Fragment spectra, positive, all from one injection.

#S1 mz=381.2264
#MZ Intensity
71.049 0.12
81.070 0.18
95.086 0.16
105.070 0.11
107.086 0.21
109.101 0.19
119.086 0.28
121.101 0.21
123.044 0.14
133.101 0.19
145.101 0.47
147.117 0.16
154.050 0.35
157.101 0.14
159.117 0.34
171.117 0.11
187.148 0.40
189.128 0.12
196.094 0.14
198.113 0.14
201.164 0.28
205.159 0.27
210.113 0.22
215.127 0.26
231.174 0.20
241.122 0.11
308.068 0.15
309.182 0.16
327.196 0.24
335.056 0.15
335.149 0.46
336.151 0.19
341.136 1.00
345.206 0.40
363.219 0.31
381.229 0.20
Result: Precursor loses 2 H2O to 345.206, 3 H2O to 327.196, C6H12O6 to 201.164. Likely formula C21H32O6 ([M+H]+, ion C21H33O6+). Estimated probability 0.86. Retention 238 s.

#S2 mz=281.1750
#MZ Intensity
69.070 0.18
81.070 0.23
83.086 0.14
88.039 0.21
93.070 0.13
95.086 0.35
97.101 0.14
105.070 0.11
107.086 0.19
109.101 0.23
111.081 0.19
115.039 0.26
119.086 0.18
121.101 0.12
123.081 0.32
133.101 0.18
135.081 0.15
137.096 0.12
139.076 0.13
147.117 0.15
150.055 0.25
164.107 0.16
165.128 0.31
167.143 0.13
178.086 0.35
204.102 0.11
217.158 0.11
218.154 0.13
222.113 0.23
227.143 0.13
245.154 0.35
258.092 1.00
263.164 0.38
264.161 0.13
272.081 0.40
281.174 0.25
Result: Precursor loses H2O to 263.164, 2 H2O to 245.154, 3 H2O to 227.143, CH2O2 + H2O to 217.158. Best ion formula, uncertain: C16H25O4+. Estimated probability 0.89. Retention 238 s.

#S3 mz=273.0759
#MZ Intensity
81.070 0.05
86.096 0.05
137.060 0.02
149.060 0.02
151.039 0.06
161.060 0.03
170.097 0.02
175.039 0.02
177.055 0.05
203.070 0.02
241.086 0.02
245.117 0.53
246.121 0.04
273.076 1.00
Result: The ion is C15H13O5+. This scan alone may not settle the call. Retention 243 s.

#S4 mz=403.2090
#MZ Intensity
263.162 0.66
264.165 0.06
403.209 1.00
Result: Likely formula C21H32O6 ([M+Na]+, ion C21H32NaO6+). Estimated probability 0.85. Retention 243 s.
Ranked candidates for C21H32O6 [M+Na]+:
  Tricycloalterfurene C, CC(=CC1CC2(C)OC3=C(CC2O1)C(=O)CCC3O)CCC(O)C(C)(C)O: 14%
  Tricycloalterfurene D, CC(=CC1CC2(C)OC3=C(CC2O1)C(=O)C(O)CC3)CCC(O)C(C)(C)O: 13%
  CC1CC(=O)C2=C(O1)OC1(C)CCC3(O)C(C)(C)C(O)CC(O)C3(C)C1C2: 6%
  none of these: 67%

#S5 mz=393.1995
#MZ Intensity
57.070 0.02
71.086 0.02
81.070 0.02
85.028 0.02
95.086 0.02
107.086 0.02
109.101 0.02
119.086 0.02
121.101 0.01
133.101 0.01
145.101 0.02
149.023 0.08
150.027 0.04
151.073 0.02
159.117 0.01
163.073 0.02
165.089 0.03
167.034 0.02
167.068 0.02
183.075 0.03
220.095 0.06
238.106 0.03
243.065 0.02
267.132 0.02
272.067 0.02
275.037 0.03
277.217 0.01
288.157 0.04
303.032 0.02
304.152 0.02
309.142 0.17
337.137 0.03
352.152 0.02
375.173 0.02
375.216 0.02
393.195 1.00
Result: Precursor loses C4H8 to 337.137. By mass alone: 109.101 C8H13+, 85.028 C4H5O2+, 81.070 C6H9+. Tentative formulas, best first: C18H30N2NaO6+ (score 0.11, explains 80%). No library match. Retention 244 s.

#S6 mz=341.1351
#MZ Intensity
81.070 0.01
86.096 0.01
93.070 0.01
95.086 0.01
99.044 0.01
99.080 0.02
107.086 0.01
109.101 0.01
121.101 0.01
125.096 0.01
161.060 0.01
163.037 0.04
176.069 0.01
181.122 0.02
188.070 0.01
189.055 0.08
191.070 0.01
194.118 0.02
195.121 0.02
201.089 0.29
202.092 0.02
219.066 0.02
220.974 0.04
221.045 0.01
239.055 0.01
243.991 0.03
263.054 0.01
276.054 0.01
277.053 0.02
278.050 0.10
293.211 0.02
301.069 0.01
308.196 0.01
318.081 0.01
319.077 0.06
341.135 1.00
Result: Likely formula C18H22O5 ([M+Na]+, ion C18H22NaO5+). This ion alone may not settle the call. Estimated probability 0.71. Retention 239 s.

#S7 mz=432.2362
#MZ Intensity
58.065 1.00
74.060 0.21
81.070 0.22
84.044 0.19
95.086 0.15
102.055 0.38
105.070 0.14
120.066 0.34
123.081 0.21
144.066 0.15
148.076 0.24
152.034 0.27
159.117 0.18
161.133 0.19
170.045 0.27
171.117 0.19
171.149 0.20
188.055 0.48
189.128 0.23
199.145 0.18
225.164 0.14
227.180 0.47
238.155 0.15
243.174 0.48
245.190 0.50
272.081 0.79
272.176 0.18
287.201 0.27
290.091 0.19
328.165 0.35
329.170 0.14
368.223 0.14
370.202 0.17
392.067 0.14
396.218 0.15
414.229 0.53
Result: Best ion formula, uncertain: C24H34NO6+. This scan alone may not settle the call. Estimated probability 0.71. Retention 242 s.

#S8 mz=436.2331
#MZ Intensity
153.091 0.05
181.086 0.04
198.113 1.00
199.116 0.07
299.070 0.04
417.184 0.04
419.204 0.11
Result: By mass alone: 153.091 C9H13O2+. Tentative formulas, best first: C23H34NO7+ (score 0.73, explains 66%). Top candidate: [M+NH4]+ of C23H30O7. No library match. Retention 241 s.

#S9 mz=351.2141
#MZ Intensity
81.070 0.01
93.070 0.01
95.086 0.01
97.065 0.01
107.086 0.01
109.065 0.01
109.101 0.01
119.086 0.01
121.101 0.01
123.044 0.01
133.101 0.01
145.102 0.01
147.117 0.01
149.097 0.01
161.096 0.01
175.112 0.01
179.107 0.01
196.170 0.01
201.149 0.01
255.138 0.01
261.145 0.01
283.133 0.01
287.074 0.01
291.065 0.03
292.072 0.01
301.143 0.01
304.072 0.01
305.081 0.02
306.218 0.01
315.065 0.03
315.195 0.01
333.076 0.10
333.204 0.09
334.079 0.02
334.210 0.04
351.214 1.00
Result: Precursor loses H2O to 333.204. Likely formula C18H32O5 ([M+Na]+, ion C18H32NaO5+). Retention 245 s.

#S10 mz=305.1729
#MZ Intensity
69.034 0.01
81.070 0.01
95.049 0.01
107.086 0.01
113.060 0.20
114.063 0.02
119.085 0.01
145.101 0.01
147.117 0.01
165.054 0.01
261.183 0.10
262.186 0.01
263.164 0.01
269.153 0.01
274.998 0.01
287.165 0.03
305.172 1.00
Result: Precursor loses CO2 to 261.183. Best ion formula, uncertain: C16H26NaO4+. Estimated probability 0.68. Retention 244 s.

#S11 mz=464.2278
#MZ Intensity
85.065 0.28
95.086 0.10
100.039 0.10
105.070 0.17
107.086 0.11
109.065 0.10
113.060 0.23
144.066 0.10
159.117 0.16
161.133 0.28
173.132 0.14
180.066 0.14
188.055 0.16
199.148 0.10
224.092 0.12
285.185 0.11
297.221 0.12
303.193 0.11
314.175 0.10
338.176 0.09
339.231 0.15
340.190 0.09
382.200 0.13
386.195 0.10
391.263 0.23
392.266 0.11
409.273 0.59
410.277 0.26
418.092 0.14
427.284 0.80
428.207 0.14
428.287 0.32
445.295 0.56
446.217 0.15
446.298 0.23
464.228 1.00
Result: Precursor loses H2O to 446.217, 2 H2O to 428.207. Best ion formula, uncertain: C24H34NO8+. Estimated probability 0.59. Retention 242 s.

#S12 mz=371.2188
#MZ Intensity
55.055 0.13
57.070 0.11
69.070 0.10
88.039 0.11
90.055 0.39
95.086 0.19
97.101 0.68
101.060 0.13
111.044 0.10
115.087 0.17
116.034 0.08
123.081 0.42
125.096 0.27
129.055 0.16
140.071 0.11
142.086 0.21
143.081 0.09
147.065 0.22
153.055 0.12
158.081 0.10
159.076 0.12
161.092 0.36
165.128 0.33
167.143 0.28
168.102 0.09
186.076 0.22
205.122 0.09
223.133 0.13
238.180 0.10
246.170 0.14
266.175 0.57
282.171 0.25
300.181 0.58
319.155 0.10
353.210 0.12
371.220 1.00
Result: By mass alone: 123.081 C8H11O+, 97.101 C7H13+, 90.055 C3H8NO2+. Tentative formulas, best first: C18H31N2O6+ (score 0.59, explains 100%). Top candidate: [M+H]+ of C18H30N2O6. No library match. Retention 243 s.

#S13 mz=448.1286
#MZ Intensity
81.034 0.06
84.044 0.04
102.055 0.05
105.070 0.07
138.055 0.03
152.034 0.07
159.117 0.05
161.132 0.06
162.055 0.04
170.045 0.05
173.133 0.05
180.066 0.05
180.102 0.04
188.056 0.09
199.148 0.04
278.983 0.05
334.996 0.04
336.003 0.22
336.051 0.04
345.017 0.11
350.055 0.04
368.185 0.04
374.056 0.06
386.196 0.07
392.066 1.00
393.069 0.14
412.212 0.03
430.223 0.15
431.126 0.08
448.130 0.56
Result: Precursor loses C4H8 to 392.066. By mass alone: 161.132 C12H17+, 105.070 C8H9+, 81.034 C5H5O+. Tentative formulas, best first: C18H28NO8P2+ (score 0.42, explains 83%). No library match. Retention 239 s.

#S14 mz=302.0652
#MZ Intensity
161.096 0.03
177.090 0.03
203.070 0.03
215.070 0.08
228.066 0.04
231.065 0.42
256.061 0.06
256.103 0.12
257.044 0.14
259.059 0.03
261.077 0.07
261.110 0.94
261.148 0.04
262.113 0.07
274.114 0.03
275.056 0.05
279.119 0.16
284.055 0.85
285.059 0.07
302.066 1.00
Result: Precursor loses H2O to 284.055, CH3NO to 257.044. Likely formula C15H11NO6 ([M+H]+, ion C15H12NO6+). This scan alone may not settle the call. Estimated probability 0.71. Retention 239 s.

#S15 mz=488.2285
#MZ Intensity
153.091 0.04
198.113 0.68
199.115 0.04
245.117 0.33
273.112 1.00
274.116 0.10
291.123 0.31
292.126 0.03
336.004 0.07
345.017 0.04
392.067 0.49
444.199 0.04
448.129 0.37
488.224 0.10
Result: Best ion formula, uncertain: C26H34NO8+. Estimated probability 0.51. Retention 244 s.

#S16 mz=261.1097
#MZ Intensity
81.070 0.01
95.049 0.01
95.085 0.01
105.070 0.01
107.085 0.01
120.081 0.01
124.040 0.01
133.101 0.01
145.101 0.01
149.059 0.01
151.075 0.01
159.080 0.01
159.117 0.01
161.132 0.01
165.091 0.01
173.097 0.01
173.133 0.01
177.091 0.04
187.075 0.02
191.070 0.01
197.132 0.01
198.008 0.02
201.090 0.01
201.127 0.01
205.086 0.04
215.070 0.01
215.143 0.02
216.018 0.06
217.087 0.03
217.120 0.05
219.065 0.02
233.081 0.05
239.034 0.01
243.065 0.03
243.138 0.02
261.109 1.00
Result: Precursor loses CO2 to 217.120. By mass alone: 161.132 C12H17+, 124.040 C6H6NO2+, 81.070 C6H9+. No confident formula. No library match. Retention 241 s.

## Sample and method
Organism or sample type: Alternaria
Acquired on: Q Exactive
Method: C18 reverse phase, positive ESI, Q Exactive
Extract: ethyl acetate
Material: fungal culture extract
Time: 3 weeks
Title: Chemical and Genetic Fungal Diversity
Tags: LCMS, ALTERNARIA
Repository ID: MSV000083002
